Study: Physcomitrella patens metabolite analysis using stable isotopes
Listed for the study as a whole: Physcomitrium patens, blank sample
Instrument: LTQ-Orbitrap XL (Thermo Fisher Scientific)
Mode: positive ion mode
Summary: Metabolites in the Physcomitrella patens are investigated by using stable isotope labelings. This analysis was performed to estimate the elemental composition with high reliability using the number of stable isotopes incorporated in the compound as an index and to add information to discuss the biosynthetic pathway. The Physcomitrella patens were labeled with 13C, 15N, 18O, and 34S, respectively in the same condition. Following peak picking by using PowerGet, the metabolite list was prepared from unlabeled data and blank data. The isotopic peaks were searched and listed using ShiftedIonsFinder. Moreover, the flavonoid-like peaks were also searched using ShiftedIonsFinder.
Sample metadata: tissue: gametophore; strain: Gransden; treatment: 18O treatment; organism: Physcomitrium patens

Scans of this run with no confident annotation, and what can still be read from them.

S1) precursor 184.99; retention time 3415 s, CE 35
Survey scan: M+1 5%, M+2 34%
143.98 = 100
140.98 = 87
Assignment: Likely inorganic or metal-containing ion.

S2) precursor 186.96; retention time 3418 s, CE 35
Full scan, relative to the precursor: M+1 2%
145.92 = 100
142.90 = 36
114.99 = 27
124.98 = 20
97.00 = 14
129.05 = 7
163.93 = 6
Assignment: Likely inorganic or metal-containing ion. A better scan would help confirm this.

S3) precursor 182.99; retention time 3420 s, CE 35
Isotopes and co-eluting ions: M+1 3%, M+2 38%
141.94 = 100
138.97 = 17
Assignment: Likely inorganic or metal-containing ion.
